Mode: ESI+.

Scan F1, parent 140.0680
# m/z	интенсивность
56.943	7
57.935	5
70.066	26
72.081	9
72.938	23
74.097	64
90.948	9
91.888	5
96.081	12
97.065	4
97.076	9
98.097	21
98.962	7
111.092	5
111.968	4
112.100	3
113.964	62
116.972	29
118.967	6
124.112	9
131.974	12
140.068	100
Unassigned. Retention time: 349 s.

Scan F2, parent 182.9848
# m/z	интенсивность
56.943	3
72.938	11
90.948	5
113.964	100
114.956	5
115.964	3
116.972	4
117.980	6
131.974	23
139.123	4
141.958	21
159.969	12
Likely inorganic or metal-containing ion. Estimated probability 0.80. Retention time: 346 s.

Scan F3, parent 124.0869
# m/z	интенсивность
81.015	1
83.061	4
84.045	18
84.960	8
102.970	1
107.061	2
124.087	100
Best ion formula, uncertain: C6H10N3+. Retention time: 356 s.

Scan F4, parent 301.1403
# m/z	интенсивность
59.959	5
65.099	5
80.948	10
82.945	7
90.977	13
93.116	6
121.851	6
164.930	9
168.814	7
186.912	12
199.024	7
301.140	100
Best ion formula, uncertain: C16H22NaO4+. This scan alone may not settle the call. Retention time: 347 s.

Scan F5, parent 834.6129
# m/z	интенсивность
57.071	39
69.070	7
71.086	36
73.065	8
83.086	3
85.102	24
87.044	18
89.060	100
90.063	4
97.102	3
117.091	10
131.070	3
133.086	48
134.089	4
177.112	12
C41H88NO15+; most likely C41H84O15 as [M+NH4]+. No structure assigned. Class: Organooxygen compounds. Estimated probability 0.83. Retention time: 348 s.
Peaks:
57.071 = C4H9+
69.070 = C5H9+
71.086 = C5H11+
73.065 = C4H9O+
85.102 = C6H13+
87.044 = C4H7O2+
89.060 = C4H9O2+
117.091 = C6H13O2+
133.086 = C6H13O3+
177.112 = C8H17O4+
Possible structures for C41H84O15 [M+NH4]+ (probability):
CCCCCCCCCCCCCOCCOCCOCCOCCOCCOCCOCCOCCOCCOCCOCCOCCOCCOCCO: 0.28
CC(C)CCCCCCCCCCOCCOCCOCCOCCOCCOCCOCCOCCOCCOCCOCCOCCOCCOCCO: 0.06
not listed: 0.66

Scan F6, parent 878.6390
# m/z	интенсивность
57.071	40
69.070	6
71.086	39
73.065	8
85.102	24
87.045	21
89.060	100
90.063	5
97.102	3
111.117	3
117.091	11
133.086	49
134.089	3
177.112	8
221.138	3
[M+NH4]+ of C43H88O16; a weak lead is CCCCCCCCCCCCCOCCOCCOCCOCCOCCOCCOCCOCCOCCOCCOCCOCCOCCOCCOCCO or something close to it. Class: Organooxygen compounds. Estimated probability 0.51. Retention time: 348 s.
Peaks:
57.071 = C4H9+
69.070 = C5H9+
71.086 = C5H11+
73.065 = C4H9O+
85.102 = C6H13+
87.045 = C4H7O2+
89.060 = C4H9O2+
117.091 = C6H13O2+
133.086 = C6H13O3+
177.112 = C8H17O4+
Possible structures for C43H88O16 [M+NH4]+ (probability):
CCCCCCCCCCCCCOCCOCCOCCOCCOCCOCCOCCOCCOCCOCCOCCOCCOCCOCCOCCO: 0.28
CC(C)CCCCCCCCCCOCCOCCOCCOCCOCCOCCOCCOCCOCCOCCOCCOCCOCCOCCOCCO: 0.07
not listed: 0.65

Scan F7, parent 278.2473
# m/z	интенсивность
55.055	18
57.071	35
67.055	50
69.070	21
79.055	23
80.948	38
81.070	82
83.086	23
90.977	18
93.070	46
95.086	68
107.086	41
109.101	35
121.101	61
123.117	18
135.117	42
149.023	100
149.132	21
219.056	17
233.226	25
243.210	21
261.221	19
Best ion formula, uncertain: C18H32NO+. Estimated probability 0.88. Retention time: 355 s.
Peaks:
55.055 = C4H7+
57.071 = C4H9+
67.055 = C5H7+
69.070 = C5H9+
79.055 = C6H7+
81.070 = C6H9+
83.086 = C6H11+
93.070 = C7H9+
95.086 = C7H11+
107.086 = C8H11+
109.101 = C8H13+
121.101 = C9H13+
123.117 = C9H15+
135.117 = C10H15+
149.132 = C11H17+
233.226 = C17H29+
243.210 = C18H27+
261.221 = C18H29O+

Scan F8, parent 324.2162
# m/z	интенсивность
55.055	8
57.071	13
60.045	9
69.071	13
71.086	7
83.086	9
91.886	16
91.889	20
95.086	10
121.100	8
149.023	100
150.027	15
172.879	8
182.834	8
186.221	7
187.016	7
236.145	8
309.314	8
Best ion formula, uncertain: C18H30NO4+. Estimated probability 0.81. Retention time: 348 s.
Peaks:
55.055 = C4H7+
57.071 = C4H9+
60.045 = C2H6NO+
69.071 = C5H9+
71.086 = C5H11+
83.086 = C6H11+
95.086 = C7H11+
121.100 = C9H13+
149.023 = C8H5O3+

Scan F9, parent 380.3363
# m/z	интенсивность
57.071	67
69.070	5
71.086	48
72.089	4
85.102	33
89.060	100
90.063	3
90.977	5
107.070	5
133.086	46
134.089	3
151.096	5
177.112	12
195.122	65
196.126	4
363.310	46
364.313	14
[M+NH4]+ of C20H42O5; probably 3,6,9,12-Tetraoxatetracosan-1-ol, CCCCCCCCCCCCOCCOCCOCCOCCO or a near isomer. Class: Organooxygen compounds. Estimated probability 0.79. Retention time: 345 s.
Peaks:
57.071 = C4H9+
69.070 = C5H9+
71.086 = C5H11+
85.102 = C6H13+
107.070 = C4H11O3+
151.096 = C6H15O4+
195.122 = C8H19O5+
Possible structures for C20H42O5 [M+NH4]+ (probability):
3,6,9,12-Tetraoxatetracosan-1-ol, CCCCCCCCCCCCOCCOCCOCCOCCO: 0.79
2-[2-[2-[2-(5-methylundecoxy)ethoxy]ethoxy]ethoxy]ethanol, CCCCCCC(C)CCCCOCCOCCOCCOCCO: 0.05
not listed: 0.16

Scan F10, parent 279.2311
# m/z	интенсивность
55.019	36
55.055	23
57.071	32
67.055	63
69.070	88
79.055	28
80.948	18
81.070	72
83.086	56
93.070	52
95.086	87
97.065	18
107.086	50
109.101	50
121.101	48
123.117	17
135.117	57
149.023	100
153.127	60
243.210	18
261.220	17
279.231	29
Composition C18H31O2+; not identified further. Class: Fatty Acyls. Estimated probability 1.00. Retention time: 352 s.
Peaks:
55.019 = C3H3O+
55.055 = C4H7+
57.071 = C4H9+
67.055 = C5H7+
69.070 = C5H9+
79.055 = C6H7+
81.070 = C6H9+
83.086 = C6H11+
93.070 = C7H9+
95.086 = C7H11+
97.065 = C6H9O+
107.086 = C8H11+
109.101 = C8H13+
121.101 = C9H13+
123.117 = C9H15+
135.117 = C10H15+
153.127 = C10H17O+
243.210 = C18H27+
279.231 = C18H31O2+ precursor

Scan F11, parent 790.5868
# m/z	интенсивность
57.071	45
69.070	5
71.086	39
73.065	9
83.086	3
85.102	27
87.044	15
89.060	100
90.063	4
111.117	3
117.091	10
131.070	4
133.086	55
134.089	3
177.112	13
C39H84NO14+; most likely C39H80O14 as [M+NH4]+. No structure assigned. Class: Organooxygen compounds. Estimated probability 0.90. Retention time: 349 s.
Peaks:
57.071 = C4H9+
69.070 = C5H9+
71.086 = C5H11+
73.065 = C4H9O+
85.102 = C6H13+
87.044 = C4H7O2+
89.060 = C4H9O2+
117.091 = C6H13O2+
133.086 = C6H13O3+
177.112 = C8H17O4+
Possible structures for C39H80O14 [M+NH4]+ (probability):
CCCCCCCCCCCCCOCCOCCOCCOCCOCCOCCOCCOCCOCCOCCOCCOCCOCCO: 0.26
CC(C)CCCCCCCCCCOCCOCCOCCOCCOCCOCCOCCOCCOCCOCCOCCOCCOCCO: 0.05
not listed: 0.69

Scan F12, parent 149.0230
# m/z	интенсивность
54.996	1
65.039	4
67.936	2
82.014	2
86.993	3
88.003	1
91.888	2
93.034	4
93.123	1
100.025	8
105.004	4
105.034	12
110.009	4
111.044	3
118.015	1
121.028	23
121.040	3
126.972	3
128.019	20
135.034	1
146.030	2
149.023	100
Composition C8H5O3+; not identified further. Retention time: 346 s.

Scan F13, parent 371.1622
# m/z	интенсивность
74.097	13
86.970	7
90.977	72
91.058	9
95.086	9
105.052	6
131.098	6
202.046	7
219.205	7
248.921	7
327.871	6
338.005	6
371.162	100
Small ions: 95.086 C7H11+, 74.097 C4H12N+. Retention time: 344 s.

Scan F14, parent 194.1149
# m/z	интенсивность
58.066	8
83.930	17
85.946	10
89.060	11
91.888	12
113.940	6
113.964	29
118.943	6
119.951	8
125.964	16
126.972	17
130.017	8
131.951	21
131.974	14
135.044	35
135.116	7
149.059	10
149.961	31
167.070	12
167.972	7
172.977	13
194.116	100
Likely inorganic or metal-containing ion. This scan alone may not settle the call. Estimated probability 0.78. Retention time: 357 s.

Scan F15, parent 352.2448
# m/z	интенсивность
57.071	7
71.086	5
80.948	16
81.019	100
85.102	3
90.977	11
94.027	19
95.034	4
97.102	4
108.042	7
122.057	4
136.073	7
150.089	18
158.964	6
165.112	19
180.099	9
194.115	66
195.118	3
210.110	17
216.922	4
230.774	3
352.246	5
C18H35NNaO4+; most likely C18H35NO4 as [M+Na]+. No structure assigned. Estimated probability 0.76. Retention time: 356 s.
Peaks:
57.071 = C4H9+
71.086 = C5H11+
81.019 = CH5O4+
94.027 = C3H5NNaO+
97.102 = C7H13+
108.042 = C4H7NNaO+
122.057 = C5H9NNaO+
136.073 = C6H11NNaO+
150.089 = C7H13NNaO+
165.112 = C7H17O4+
180.099 = C8H15NNaO2+
194.115 = C9H17NNaO2+
210.110 = C9H17NNaO3+
352.246 = C18H35NNaO4+ precursor
Possible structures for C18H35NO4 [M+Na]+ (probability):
CCCCCCCCC1OOC(CCCCCCCC(N)=O)O1 (in silico): 0.19
not listed: 0.81

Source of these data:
Organism or sample type: Homo sapiens
Instrument: Q Exactive
Study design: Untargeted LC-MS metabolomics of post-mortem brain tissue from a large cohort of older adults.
This injection: material: brain tissue
Dataset: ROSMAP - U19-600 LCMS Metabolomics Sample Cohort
Keywords: brain
Repository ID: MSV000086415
